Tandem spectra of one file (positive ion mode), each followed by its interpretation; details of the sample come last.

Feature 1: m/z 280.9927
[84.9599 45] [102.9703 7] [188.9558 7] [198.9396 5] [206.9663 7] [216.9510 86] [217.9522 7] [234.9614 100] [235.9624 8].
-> Reads as inorganic or metal-containing ion. Observed at 19 s.

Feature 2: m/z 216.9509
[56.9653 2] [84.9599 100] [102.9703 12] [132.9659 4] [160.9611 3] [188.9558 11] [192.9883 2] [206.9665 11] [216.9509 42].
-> Reads as inorganic or metal-containing ion. Observed at 18 s.

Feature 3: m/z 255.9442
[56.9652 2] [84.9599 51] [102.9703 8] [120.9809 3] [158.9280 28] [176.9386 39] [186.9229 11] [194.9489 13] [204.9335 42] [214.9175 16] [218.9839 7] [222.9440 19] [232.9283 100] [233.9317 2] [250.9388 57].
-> Reads as inorganic or metal-containing ion. Observed at 22 s.

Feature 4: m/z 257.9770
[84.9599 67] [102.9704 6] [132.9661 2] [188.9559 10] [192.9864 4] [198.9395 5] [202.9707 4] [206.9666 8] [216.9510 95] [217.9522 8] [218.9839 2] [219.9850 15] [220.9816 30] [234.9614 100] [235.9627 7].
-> Reads as inorganic or metal-containing ion. Observed at 18 s.

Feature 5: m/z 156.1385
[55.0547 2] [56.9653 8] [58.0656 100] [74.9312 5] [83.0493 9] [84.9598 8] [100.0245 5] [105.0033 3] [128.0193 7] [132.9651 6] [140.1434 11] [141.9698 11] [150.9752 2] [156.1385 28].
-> [M+H]+ of C9H17NO; best candidate, uncertain: Triacetonamine, CC1(C)CC(=O)CC(C)(C)N1. Observed at 23 s.
Chance of each structure for C9H17NO [M+H]+: Triacetonamine, CC1(C)CC(=O)CC(C)(C)N1 0.65; 2,2,6,6-tetramethylpiperidin-3-one, CC1(C)CCC(=O)C(C)(C)N1 0.03; none of these 0.32

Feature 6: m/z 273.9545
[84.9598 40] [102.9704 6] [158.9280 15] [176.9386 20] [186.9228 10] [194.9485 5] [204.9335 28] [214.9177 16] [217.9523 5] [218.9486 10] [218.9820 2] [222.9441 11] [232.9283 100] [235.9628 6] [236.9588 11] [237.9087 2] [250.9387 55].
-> Reads as inorganic or metal-containing ion. Observed at 19 s.

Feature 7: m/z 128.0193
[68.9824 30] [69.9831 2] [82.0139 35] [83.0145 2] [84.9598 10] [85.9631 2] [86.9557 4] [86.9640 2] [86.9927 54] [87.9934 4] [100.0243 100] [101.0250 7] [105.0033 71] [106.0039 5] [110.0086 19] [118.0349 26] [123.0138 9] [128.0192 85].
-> Probably not a sample metabolite as such: magnesium adduct ion, MgC3H6NO3+. Observed at 16 s.

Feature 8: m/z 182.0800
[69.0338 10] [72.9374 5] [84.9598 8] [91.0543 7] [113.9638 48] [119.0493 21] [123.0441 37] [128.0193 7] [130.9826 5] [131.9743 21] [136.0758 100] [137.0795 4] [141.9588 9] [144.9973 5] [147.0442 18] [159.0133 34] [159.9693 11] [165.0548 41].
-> Mass differences fit NH3 to 165.0548, H2O + NH3 to 147.0442, CH2O2 to 136.0758. [M+H]+ of C9H11NO3, probably Tyrosine, NC(Cc1ccc(O)cc1)C(=O)O. Observed at 21 s.
Chance of each structure for C9H11NO3 [M+H]+: Tyrosine, NC(Cc1ccc(O)cc1)C(=O)O 0.75; none of these 0.25

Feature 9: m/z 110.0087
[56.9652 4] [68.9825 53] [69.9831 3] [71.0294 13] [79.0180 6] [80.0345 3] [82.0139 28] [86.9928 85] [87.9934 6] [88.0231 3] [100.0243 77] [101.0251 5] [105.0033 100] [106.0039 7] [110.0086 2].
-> Probably not a sample metabolite as such: magnesium adduct ion, MgC3H4NO2+. Observed at 16 s.

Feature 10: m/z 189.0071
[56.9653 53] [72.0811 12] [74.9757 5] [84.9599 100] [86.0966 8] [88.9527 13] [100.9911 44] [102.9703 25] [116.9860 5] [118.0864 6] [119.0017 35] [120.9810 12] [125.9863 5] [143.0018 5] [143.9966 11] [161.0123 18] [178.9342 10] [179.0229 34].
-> Probably not a sample metabolite as such: calcium adduct ion, CaC5H9O5+. Observed at 22 s.

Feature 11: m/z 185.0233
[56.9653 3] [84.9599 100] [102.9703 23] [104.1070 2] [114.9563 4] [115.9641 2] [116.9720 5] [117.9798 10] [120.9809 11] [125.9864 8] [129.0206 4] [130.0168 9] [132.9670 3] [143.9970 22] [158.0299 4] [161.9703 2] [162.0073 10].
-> Probably not a sample metabolite as such: calcium adduct ion, CaC5H9N2O3+. Observed at 20 s.

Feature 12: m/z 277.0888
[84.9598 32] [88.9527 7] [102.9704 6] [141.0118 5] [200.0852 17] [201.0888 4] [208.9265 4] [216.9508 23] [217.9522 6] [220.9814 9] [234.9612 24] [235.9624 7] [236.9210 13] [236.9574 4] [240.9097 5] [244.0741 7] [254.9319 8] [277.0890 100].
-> Probably not a sample metabolite as such: calcium adduct ion, CaC9H21N2O3S+. Observed at 17 s.

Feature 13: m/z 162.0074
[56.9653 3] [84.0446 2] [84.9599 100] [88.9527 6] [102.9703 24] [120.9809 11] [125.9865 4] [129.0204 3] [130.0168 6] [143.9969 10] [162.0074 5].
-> Reads as inorganic or metal-containing ion. Observed at 20 s.

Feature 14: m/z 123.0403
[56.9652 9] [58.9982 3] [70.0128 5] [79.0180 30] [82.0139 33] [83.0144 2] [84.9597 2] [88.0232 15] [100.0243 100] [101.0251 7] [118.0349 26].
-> Probably not a sample metabolite as such: magnesium adduct ion, MgC4H7N2O+. Observed at 16 s.

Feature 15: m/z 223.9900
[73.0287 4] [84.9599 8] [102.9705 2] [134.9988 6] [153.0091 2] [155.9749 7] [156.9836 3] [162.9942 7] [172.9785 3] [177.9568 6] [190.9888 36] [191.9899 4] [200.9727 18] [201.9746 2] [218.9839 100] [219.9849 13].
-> Reads as metal adduct ion. Observed at 21 s.

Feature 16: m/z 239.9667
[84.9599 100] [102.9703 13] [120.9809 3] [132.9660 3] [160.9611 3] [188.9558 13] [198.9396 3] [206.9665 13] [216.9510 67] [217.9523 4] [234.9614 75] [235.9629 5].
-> Reads as inorganic or metal-containing ion. Observed at 19 s.

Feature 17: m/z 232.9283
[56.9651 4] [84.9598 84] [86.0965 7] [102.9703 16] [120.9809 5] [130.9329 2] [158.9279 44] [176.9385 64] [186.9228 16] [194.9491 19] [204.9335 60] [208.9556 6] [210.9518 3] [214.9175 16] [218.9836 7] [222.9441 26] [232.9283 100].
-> Reads as inorganic or metal-containing ion. Observed at 22 s.

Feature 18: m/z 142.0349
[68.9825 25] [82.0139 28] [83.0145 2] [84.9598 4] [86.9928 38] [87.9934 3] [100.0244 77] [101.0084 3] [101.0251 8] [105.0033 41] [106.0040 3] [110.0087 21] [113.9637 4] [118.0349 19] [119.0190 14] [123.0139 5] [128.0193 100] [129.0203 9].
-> Probably not a sample metabolite as such: magnesium adduct ion, MgC4H8NO3+. Observed at 17 s.

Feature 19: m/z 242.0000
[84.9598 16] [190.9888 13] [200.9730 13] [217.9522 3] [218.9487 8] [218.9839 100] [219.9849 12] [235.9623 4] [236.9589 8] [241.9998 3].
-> Reads as inorganic or metal-containing ion. Observed at 18 s.

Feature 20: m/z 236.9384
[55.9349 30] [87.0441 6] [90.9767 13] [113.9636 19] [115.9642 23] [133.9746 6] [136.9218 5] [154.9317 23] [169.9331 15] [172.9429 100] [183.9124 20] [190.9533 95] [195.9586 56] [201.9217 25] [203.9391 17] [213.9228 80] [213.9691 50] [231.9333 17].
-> Reads as inorganic or metal-containing ion. Observed at 14 s.

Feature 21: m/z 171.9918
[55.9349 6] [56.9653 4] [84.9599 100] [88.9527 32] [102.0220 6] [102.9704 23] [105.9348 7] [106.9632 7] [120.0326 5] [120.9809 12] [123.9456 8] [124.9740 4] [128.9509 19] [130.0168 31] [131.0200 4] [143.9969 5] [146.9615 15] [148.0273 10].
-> Reads as inorganic or metal-containing ion. Observed at 19 s.

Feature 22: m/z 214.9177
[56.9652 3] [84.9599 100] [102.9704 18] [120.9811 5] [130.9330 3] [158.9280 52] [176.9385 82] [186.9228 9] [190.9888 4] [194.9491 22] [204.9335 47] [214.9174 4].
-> Reads as inorganic or metal-containing ion. Observed at 20 s.

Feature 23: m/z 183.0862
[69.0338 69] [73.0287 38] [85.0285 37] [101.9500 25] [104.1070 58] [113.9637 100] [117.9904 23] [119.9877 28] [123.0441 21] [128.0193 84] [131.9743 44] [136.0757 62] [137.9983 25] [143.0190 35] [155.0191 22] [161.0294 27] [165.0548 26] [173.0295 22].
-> Tentative composition C6H15O6+. Much of the strong signal is not assigned to this ion. Observed at 15 s.

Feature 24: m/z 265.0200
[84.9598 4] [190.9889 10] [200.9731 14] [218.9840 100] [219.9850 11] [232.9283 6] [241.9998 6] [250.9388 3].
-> Reads as inorganic or metal-containing ion. Observed at 18 s.

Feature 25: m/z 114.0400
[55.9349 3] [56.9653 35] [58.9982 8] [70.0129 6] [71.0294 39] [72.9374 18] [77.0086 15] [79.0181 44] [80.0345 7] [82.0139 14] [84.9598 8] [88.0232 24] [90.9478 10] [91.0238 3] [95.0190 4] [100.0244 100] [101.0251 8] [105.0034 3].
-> Mass differences fit CH4O to 82.0139. No formula scored well. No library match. Observed at 20 s.

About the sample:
Source given for the study: environmental samples
MS platform: Q Exactive
Preparation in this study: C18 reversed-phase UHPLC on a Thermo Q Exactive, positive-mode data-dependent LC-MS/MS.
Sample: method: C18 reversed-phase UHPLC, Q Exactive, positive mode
Dataset: EMP 500 Metabolomics
Keywords: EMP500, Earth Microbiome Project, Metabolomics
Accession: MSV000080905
